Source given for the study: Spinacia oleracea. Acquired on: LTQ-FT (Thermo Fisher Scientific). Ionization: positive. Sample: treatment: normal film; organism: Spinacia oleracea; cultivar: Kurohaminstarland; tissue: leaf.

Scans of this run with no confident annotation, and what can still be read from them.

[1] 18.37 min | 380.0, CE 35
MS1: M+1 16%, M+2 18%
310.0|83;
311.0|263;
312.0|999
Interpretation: Likely inorganic or metal-containing ion. This scan alone may not settle the call. Confidence 0.78.

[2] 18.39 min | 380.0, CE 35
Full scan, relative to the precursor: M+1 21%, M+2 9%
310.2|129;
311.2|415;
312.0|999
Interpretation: Likely inorganic or metal-containing ion. This scan alone may not settle the call. Confidence 0.78.

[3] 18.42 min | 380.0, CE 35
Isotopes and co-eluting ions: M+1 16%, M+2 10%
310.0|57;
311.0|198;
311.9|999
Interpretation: Likely inorganic or metal-containing ion. This scan alone may not settle the call. Confidence 0.78.

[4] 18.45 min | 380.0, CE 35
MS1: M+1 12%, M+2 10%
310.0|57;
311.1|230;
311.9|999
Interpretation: Likely inorganic or metal-containing ion. This scan alone may not settle the call. Confidence 0.78.

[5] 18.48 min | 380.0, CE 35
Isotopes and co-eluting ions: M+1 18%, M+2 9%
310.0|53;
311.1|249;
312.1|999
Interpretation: Likely inorganic or metal-containing ion. This scan alone may not settle the call. Confidence 0.78.

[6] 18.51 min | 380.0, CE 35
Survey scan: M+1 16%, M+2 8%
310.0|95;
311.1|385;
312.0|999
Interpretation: Likely inorganic or metal-containing ion. This scan alone may not settle the call. Confidence 0.78.

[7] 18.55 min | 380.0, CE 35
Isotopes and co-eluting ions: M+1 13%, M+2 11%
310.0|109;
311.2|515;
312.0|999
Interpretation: Likely inorganic or metal-containing ion. This scan alone may not settle the call. Confidence 0.78.

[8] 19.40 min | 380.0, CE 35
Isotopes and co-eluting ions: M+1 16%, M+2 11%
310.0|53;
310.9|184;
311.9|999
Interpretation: Likely inorganic or metal-containing ion. This scan alone may not settle the call. Confidence 0.78.

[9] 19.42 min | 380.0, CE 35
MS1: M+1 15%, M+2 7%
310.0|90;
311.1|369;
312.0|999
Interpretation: Likely inorganic or metal-containing ion. This scan alone may not settle the call. Confidence 0.78.

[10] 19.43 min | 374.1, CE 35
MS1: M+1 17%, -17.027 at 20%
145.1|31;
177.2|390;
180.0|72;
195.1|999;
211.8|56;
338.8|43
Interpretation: Tentative composition C16H24NO9+. The call may need more than this one scan.

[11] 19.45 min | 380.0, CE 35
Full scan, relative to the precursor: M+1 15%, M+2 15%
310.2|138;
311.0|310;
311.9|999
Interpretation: Likely inorganic or metal-containing ion. This scan alone may not settle the call. Confidence 0.78.

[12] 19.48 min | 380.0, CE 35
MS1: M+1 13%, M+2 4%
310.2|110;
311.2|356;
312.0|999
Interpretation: Likely inorganic or metal-containing ion. This scan alone may not settle the call. Confidence 0.78.

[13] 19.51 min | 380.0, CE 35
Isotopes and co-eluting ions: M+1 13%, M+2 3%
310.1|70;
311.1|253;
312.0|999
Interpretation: Likely inorganic or metal-containing ion. This scan alone may not settle the call. Confidence 0.78.

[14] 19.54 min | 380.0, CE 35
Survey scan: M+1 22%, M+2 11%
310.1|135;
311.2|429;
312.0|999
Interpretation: Likely inorganic or metal-containing ion. This scan alone may not settle the call. Confidence 0.78.

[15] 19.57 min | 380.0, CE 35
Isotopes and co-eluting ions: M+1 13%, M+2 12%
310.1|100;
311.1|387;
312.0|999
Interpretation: Likely inorganic or metal-containing ion. This scan alone may not settle the call. Confidence 0.78.

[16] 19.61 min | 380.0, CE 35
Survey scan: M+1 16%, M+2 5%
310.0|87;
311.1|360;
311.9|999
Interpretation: Likely inorganic or metal-containing ion. This scan alone may not settle the call. Confidence 0.78.

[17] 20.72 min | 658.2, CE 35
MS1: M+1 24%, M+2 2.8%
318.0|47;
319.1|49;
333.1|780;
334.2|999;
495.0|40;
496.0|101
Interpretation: Tentative composition C28H33O18+. What was isolated is the M+1 isotope of that ion. Confidence 0.77.

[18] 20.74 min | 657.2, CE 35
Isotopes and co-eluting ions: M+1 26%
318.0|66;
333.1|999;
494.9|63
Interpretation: Tentative composition C28H33O18+. This scan alone may not settle the call. Confidence 0.77.

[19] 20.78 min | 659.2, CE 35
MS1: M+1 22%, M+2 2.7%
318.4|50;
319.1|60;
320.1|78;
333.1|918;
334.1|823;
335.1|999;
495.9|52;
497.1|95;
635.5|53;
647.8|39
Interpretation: Tentative composition C28H33O18+. What was isolated is the M+2 isotope of that ion. Confidence 0.68.

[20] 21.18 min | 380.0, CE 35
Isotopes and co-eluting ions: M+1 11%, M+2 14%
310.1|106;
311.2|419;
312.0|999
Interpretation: Likely inorganic or metal-containing ion. This scan alone may not settle the call. Confidence 0.78.

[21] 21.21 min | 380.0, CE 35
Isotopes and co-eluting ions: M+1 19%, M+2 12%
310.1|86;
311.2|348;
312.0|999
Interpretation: Likely inorganic or metal-containing ion. This scan alone may not settle the call. Confidence 0.78.

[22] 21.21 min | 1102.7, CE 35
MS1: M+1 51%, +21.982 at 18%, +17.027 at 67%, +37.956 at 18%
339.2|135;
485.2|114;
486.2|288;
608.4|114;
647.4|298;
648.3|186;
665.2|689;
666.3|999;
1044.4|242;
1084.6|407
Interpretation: [M+H]+ of C60H92N8O11; a weak lead is Aureobasidin A, CCC(C)C1NC(=O)C2CCCN2C(=O)C(Cc2ccccc2)N(C)C(=O)C(Cc2ccccc2)NC(=O)C(C(C)C)N(C)C(=O)C(C(C)CC)OC(=O)C(C(C)(C)O)N(C)C(=O)C(CC(C)C)NC(=O)C(C(C)C)N(C)C1=O or something close to it. What was isolated is the M+1 isotope of that ion. Confidence 0.52.

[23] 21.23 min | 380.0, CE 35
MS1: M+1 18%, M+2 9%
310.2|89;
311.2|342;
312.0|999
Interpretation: Likely inorganic or metal-containing ion. This scan alone may not settle the call. Confidence 0.78.

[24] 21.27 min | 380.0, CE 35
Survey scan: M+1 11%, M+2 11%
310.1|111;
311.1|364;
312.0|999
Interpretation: Likely inorganic or metal-containing ion. This scan alone may not settle the call. Confidence 0.78.

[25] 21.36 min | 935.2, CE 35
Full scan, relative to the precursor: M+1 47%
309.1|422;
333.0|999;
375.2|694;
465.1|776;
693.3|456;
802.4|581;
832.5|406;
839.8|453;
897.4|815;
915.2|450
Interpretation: Tentative composition C42H47O24+. This scan alone may not settle the call.

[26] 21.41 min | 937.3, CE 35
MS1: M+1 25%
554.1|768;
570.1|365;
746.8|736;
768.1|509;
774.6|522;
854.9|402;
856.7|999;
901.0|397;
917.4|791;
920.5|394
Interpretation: Tentative composition C42H47O24+. What was isolated is the M+2 isotope of that ion.

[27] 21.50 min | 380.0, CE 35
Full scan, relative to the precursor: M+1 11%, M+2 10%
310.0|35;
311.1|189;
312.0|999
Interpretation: Likely inorganic or metal-containing ion. This scan alone may not settle the call. Confidence 0.78.

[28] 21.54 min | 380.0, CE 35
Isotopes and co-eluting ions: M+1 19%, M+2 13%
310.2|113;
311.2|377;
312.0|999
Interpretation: Likely inorganic or metal-containing ion. This scan alone may not settle the call. Confidence 0.78.

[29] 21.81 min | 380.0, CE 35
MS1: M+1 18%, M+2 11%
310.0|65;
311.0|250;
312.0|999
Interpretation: Likely inorganic or metal-containing ion. This scan alone may not settle the call. Confidence 0.78.

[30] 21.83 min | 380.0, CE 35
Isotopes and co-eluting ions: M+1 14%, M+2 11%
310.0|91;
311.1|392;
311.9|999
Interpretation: Likely inorganic or metal-containing ion. This scan alone may not settle the call. Confidence 0.78.

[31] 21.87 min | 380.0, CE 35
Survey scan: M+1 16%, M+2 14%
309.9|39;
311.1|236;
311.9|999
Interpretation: Likely inorganic or metal-containing ion. This scan alone may not settle the call. Confidence 0.78.

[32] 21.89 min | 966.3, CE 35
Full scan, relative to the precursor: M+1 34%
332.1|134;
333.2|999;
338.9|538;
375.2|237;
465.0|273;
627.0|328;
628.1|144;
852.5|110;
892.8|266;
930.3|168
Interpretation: Tentative composition C43H49O25+. What was isolated is the M+1 isotope of that ion. Confidence 0.71.

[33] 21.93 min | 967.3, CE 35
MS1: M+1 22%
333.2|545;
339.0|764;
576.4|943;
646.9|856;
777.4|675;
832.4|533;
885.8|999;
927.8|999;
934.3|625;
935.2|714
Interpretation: Tentative composition C43H49O25+. What was isolated is the M+2 isotope of that ion.

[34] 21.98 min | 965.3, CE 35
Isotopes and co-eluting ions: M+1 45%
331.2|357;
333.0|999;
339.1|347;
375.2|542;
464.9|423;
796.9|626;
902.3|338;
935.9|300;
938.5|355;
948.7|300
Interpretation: Tentative composition C43H49O25+. This scan alone may not settle the call.
